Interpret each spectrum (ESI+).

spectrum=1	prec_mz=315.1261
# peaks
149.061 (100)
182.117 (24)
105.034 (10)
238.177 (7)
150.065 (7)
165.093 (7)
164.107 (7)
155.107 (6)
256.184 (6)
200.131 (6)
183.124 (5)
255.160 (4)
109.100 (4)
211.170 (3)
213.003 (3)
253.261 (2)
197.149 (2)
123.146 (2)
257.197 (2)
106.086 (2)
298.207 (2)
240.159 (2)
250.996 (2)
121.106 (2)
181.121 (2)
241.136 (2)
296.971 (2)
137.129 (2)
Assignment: [M+H]+ of C18H18O5, probably Diethylene glycol dibenzoate, O=C(OCCOCCOC(=O)c1ccccc1)c1ccccc1. Confidence 0.80. Retention time: 136 s.
Chance of each structure for C18H18O5 [M+H]+: Diethylene glycol dibenzoate, O=C(OCCOCCOC(=O)c1ccccc1)c1ccccc1: 80%; not listed: 20%

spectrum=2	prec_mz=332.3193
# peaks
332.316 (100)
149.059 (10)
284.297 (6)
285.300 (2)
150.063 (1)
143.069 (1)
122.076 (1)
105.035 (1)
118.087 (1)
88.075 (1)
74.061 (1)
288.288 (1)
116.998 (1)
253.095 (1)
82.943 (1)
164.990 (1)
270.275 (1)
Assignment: Ion formula probably C19H42NO3+. A better scan would help confirm this. Retention time: 223 s.

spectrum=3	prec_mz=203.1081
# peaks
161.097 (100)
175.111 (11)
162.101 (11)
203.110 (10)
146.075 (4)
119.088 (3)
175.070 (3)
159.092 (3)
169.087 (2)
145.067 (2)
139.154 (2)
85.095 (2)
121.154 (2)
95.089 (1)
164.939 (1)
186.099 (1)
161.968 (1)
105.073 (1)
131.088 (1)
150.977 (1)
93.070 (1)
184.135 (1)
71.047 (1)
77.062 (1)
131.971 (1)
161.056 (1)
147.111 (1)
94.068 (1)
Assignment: Ion formula probably C13H15O2+. This ion alone may not settle the call. Confidence 0.72. Retention time: 257 s.

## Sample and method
Source: Euphorbia hyssopifolia
Acquired on: Maxis II q-TOF
Preparation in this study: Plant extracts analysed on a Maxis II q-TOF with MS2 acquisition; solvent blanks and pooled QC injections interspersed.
Sample: material: stem
Dataset: Various plant parts
Keywords: Euphorbia, LC-MS
